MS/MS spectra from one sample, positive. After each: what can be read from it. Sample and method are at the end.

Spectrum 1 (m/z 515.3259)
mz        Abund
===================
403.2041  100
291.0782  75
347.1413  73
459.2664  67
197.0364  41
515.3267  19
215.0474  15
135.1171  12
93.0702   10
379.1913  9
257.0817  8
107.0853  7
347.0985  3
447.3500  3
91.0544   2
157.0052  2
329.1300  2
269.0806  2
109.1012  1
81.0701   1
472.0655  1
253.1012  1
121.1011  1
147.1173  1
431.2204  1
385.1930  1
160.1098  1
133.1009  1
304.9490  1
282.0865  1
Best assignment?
Ion C31H48O4P+, likely [M+H]+ of C31H47O4P; structure open. (p = 0.74). RT = 870 s.
Peaks: 93.0702 C7H9+; 107.0853 C8H11+; 135.1171 C10H15+; 197.0364 C9H10O3P+; 215.0474 C9H12O4P+; 291.0782 C15H16O4P+; 347.1413 C19H24O4P+ loss of C12H24; 403.2041 C23H32O4P+ loss of C8H16; 459.2664 C27H40O4P+ loss of C4H8; 515.3267 C31H48O4P+ precursor

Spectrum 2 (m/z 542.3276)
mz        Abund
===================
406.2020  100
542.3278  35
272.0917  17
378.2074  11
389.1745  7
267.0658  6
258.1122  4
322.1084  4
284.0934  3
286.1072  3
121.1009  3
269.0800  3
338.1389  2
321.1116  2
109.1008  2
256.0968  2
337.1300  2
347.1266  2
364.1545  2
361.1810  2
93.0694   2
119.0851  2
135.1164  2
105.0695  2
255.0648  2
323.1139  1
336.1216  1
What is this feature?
Formula candidates: C35H44NO4+ (100% of fragment height). If C35H44NO4+: fragments: 406.2020 C25H28NO4+, 389.1745 C25H25O4+, 378.2074 C24H28NO3+, 272.0917 C15H14NO4+, 267.0658 C16H11O4+. RT = 872 s

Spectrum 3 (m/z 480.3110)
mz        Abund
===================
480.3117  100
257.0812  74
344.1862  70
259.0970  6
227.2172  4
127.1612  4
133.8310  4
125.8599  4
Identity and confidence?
Formula candidates: C30H42NO4+ (70% of fragment height). If right, neutral C30H41NO4, [M+H]+. If C30H42NO4+: fragment formulas: 344.1862 C20H26NO4+, 259.0970 C15H15O4+, 257.0812 C15H13O4+. RT = 876 s

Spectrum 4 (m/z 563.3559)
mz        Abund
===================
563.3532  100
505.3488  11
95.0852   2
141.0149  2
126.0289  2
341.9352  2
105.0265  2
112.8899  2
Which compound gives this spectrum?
Tentative composition C30H52NaO8+. (p = 0.71). RT = 882 s.
Peaks: 95.0852 C7H11+; 505.3488 C28H50NaO6+ loss of C2H2O2; 563.3532 C30H52NaO8+ precursor

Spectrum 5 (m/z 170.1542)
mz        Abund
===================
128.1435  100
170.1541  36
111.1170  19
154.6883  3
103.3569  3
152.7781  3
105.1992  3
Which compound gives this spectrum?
Ion C10H20NO+, likely [M+H]+ of C10H19NO; structure open. (p = 0.92). RT = 893 s.
Peaks: 111.1170 C8H15+ loss of C2H5NO; 128.1435 C8H18N+ loss of C2H2O; 170.1541 C10H20NO+ precursor

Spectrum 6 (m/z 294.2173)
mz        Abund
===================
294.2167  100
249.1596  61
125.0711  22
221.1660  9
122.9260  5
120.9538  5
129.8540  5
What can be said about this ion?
Formula candidates: C16H28N3O2+ (69% of fragment height). Mass differences fit C2H7N to 249.1596. Small ions: 125.0711 C6H9N2O+. RT = 900 s

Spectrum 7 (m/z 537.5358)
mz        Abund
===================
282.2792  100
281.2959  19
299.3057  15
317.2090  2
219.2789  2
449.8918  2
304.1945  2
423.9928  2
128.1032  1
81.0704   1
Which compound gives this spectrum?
[M+H]+ of C34H68N2O2; probably N-[2-(hexadecanoylamino)ethyl]hexadecanamide, CCCCCCCCCCCCCCCC(=O)NCCNC(=O)CCCCCCCCCCCCCCC or a near isomer. Class: Fatty Acyls. (p = 0.72). RT = 905 s.
Ranked candidates for C34H68N2O2 [M+H]+: 72% N-[2-(hexadecanoylamino)ethyl]hexadecanamide, CCCCCCCCCCCCCCCC(=O)NCCNC(=O)CCCCCCCCCCCCCCC; 4% 2-hexyl-N-[2-(2-hexyldecanoylamino)ethyl]decanamide, CCCCCCCCC(CCCCCC)C(=O)NCCNC(=O)C(CCCCCC)CCCCCCCC; 24% not listed
Peaks: 281.2959 C18H37N2+; 282.2792 C18H36NO+; 299.3057 C18H39N2O+

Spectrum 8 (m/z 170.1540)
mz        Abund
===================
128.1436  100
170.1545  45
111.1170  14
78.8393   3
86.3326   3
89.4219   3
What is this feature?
Ion C10H20NO+, likely [M+H]+ of C10H19NO; structure open. (p = 0.92). RT = 906 s.
Peaks: 111.1170 C8H15+ loss of C2H5NO; 128.1436 C8H18N+ loss of C2H2O; 170.1545 C10H20NO+ precursor

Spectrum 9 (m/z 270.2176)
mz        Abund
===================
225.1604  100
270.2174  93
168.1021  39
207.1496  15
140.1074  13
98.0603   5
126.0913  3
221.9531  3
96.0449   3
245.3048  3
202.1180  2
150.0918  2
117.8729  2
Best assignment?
Ion C14H28N3O2+, likely [M+H]+ of C14H27N3O2; structure open. (p = 0.90). RT = 914 s.
Peaks: 98.0603 C5H8NO+ loss of C9H20N2O; 140.1074 C8H14NO+ loss of C6H14N2O; 168.1021 C9H14NO2+ loss of C5H14N2; 207.1496 C12H19N2O+ loss of C2H9NO; 225.1604 C12H21N2O2+ loss of C2H7N; 270.2174 C14H28N3O2+ precursor

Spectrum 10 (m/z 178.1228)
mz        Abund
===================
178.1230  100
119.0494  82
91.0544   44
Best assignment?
The ion is C11H16NO+. (p = 1.00). RT = 917 s.
Ranked candidates for C11H16NO [M]+: 28% trimethyl(phenacyl)azanium, C[N+](C)(C)CC(=O)c1ccccc1; 18% (2-formylphenyl)methyl-trimethylazanium, C[N+](C)(C)Cc1ccccc1C=O; 13% [(E)-2-(4-hydroxyphenyl)ethenyl]-trimethylazanium, C[N+](C)(C)C=Cc1ccc(O)cc1; 5% trimethyl-(4-methylbenzoyl)azanium, Cc1ccc(C(=O)[N+](C)(C)C)cc1; 36% not listed
Peaks: 91.0544 C7H7+ loss of C4H9NO; 119.0494 C8H7O+ loss of C3H9N; 178.1230 C11H16NO+ precursor

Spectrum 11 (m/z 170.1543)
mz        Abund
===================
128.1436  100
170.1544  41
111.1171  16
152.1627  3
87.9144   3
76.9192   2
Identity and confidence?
Ion C10H20NO+, likely [M+H]+ of C10H19NO; structure open. (p = 0.89). RT = 917 s.
Peaks: 111.1171 C8H15+ loss of C2H5NO; 128.1436 C8H18N+ loss of C2H2O; 170.1544 C10H20NO+ precursor

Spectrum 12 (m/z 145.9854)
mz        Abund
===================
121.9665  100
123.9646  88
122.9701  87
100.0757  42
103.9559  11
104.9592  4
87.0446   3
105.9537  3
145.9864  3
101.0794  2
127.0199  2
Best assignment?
Reads as inorganic or metal-containing ion. (p = 0.80). RT = 918 s

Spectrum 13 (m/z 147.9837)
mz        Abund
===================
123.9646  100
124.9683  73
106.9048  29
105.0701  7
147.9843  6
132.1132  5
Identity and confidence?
Reads as inorganic or metal-containing ion. (p = 0.80). RT = 919 s

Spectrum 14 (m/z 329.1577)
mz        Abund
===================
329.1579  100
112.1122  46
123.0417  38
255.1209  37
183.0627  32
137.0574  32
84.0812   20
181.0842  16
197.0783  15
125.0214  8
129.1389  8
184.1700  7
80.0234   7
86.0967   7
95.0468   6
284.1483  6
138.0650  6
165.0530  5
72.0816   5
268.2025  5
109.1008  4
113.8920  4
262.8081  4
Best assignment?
Small ions: 129.1389 C7H17N2+, 112.1122 C7H14N+, 109.1008 C8H13+, 86.0967 C5H12N+, 84.0812 C5H10N+, 72.0816 C4H10N+. Often a marker: 84.0812 (lysine or pipecolate immonium); isomers are possible. RT = 929 s

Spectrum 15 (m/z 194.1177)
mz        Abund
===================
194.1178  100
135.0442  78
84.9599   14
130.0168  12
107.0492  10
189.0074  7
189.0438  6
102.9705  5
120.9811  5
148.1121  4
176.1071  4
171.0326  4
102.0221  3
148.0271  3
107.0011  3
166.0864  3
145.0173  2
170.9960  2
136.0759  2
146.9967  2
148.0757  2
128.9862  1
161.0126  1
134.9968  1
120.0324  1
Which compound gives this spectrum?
The ion is C11H16NO2+. A better scan would help confirm this. (p = 0.98). RT = 930 s.
Peaks: 107.0492 C7H7O+ loss of C4H9NO; 135.0442 C8H7O2+ loss of C3H9N; 148.1121 C10H14N+ loss of CH2O2; 176.1071 C11H14NO+ loss of H2O; 194.1178 C11H16NO2+ precursor

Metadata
Sample origin: Solanum lycopersicum
Acquired on: Q Exactive
Preparation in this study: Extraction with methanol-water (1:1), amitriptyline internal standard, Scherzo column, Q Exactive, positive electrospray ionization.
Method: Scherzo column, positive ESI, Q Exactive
Extract: moist swab (50% ethanol)
Material: Surface
Title: Tomato Endophyte Positive Mode
Keywords: Tomato, Endophyte
